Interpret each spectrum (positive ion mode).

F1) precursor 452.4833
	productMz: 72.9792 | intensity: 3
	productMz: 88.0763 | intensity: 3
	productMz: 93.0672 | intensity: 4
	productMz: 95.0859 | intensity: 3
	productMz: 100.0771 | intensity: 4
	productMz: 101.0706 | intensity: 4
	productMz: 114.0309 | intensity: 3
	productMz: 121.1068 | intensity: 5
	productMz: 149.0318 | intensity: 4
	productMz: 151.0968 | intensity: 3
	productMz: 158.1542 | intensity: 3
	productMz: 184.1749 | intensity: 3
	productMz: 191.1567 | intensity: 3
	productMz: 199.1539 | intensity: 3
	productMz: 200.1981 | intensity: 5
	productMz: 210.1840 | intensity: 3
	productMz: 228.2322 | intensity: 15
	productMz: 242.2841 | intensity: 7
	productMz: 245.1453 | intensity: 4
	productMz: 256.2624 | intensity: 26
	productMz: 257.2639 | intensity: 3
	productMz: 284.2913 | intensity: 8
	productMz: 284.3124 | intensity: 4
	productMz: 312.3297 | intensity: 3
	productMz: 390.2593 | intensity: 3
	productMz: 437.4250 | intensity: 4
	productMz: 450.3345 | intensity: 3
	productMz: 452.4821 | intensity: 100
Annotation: Tentative composition C30H62NO+. tR 750 s.

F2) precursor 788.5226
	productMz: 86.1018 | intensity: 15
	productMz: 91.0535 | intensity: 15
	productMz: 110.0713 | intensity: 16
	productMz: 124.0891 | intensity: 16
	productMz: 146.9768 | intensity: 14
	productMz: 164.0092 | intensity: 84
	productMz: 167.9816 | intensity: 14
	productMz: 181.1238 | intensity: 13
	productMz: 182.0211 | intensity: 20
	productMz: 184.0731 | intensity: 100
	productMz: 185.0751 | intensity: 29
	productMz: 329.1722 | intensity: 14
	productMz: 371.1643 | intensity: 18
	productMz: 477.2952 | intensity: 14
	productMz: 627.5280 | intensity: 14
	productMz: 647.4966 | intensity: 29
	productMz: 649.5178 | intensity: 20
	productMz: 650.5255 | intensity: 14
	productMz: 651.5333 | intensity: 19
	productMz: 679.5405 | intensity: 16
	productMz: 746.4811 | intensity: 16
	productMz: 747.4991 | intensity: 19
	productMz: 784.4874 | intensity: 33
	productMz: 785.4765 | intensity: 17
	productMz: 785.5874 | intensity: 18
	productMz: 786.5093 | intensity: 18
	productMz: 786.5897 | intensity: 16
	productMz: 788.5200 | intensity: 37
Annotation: Tentative composition C45H75NO8P+. tR 781 s.

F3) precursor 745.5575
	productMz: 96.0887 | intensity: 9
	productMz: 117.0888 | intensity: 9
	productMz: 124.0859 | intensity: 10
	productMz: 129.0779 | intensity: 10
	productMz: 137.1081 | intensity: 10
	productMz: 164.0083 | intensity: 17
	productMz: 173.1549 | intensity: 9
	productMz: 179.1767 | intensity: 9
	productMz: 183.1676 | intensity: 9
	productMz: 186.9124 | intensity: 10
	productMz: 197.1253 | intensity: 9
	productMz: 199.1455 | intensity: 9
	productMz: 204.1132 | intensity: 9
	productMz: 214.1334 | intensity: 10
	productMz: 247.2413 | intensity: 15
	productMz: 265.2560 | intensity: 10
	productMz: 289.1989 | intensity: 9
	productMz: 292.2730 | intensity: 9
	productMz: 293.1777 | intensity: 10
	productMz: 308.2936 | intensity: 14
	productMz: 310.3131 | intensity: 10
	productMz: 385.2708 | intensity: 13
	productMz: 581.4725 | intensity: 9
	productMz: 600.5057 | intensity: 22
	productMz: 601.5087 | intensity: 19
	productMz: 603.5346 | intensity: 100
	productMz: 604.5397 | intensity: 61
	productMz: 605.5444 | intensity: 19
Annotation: Mass differences fit C2H8NO4P to 604.5397. Small ions: 137.1081 C8H13N2+. tR 771 s.

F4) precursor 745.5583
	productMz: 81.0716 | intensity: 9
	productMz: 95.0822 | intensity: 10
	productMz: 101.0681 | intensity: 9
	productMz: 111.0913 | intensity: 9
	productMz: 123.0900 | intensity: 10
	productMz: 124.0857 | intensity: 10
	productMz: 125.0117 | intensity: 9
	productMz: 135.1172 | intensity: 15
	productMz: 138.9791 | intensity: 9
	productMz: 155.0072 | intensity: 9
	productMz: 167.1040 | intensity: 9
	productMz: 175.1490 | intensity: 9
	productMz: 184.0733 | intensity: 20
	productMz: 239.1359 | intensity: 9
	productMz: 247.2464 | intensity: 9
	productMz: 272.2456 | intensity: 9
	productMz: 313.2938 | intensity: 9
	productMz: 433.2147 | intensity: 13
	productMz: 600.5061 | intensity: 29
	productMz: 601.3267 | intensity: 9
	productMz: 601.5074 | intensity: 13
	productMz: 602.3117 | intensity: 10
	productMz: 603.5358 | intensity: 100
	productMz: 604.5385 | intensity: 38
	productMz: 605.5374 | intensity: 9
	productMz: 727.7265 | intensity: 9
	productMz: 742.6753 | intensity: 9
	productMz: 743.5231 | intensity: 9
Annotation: Small ions: 135.1172 C10H15+, 111.0913 C6H11N2+. tR 770 s.

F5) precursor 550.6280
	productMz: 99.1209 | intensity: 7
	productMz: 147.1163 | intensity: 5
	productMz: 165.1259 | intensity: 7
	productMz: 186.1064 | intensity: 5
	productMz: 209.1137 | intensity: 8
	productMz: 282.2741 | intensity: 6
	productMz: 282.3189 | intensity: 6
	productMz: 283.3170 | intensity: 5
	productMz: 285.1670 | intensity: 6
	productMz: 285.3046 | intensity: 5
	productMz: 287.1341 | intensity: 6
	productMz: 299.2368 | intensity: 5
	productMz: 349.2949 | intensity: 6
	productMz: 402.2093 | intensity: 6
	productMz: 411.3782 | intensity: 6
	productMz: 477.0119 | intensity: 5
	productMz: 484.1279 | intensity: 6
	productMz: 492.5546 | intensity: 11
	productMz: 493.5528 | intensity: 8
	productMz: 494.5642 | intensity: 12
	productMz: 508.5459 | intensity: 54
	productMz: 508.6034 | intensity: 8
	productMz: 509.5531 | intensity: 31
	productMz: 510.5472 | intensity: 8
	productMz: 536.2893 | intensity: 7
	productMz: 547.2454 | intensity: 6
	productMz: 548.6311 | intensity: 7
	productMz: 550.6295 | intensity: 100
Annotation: Tentative composition C38H80N+. tR 778 s.

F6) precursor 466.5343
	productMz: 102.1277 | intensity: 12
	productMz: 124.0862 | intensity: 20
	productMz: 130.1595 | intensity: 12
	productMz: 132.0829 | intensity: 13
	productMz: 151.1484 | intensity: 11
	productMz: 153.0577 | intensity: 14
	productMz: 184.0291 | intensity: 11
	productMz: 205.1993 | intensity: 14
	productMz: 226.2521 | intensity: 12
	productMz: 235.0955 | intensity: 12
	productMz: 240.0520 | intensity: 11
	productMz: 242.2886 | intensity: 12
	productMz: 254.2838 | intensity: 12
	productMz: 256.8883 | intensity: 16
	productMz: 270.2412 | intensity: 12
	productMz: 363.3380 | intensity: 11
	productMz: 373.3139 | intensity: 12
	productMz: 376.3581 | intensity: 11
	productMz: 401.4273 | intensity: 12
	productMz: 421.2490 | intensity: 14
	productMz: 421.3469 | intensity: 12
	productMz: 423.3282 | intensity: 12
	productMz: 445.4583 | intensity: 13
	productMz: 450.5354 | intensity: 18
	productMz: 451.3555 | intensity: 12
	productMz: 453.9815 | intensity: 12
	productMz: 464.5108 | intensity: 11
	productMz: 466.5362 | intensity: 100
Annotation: Tentative composition C32H68N+. Some main peaks are unassigned, so the spectrum may be mixed. tR 753 s.

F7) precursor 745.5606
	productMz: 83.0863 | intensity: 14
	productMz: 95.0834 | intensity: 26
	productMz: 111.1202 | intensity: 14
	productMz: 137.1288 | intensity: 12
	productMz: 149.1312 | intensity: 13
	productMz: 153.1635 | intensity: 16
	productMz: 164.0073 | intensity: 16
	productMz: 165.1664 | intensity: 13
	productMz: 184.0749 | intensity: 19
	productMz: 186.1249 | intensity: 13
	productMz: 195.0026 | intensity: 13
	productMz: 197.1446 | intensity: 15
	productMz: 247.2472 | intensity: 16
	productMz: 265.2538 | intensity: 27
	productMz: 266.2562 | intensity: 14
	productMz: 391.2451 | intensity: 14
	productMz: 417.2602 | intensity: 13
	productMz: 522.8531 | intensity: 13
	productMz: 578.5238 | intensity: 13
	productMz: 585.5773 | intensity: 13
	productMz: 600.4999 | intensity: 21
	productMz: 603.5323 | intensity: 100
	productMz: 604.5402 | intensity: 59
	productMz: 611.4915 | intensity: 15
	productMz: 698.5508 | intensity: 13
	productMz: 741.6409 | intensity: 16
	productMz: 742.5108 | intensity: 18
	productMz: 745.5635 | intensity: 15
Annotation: Mass differences fit C2H8NO4P to 604.5402. Small ions: 153.1635 C11H21+, 83.0863 C6H11+. tR 759 s.

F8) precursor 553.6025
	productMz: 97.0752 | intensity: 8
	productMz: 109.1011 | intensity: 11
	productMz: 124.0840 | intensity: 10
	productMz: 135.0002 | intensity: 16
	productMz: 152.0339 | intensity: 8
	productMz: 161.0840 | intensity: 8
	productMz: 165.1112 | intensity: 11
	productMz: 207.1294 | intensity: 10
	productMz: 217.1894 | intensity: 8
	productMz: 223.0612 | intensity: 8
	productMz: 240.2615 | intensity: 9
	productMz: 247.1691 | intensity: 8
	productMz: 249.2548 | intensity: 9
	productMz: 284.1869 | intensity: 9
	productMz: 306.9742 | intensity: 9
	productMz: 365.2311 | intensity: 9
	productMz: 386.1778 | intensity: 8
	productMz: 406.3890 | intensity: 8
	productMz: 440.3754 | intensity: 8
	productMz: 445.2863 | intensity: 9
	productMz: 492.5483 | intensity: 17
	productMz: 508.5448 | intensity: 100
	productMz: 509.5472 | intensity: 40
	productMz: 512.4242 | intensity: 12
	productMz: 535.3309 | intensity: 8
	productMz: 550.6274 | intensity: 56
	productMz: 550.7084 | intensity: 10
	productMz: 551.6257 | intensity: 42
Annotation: Mass differences fit C2H7N to 508.5448. Small ions: 109.1011 C8H13+. tR 790 s.

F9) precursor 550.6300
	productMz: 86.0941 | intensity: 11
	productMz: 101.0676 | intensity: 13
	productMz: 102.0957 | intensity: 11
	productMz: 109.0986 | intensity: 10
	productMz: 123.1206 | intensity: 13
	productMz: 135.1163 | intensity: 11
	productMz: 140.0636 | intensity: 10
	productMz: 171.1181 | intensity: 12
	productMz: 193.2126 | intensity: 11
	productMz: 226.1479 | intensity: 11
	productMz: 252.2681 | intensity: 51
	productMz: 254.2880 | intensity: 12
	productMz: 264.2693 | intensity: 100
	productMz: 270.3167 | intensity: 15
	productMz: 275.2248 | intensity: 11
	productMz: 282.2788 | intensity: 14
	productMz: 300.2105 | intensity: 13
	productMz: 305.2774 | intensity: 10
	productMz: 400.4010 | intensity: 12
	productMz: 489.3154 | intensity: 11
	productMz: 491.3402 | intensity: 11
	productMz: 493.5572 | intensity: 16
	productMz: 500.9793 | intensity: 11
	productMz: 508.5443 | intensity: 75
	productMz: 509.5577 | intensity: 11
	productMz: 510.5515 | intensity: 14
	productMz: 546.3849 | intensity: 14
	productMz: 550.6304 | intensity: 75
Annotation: Tentative composition C38H80N+. Some main peaks are unassigned, so the spectrum may be mixed. tR 743 s.

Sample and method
Study organism: Homo sapiens
Mass spectrometer: maXis
Food sample: FF5
Material: fermented food
Project: CF Sputum vs. Food
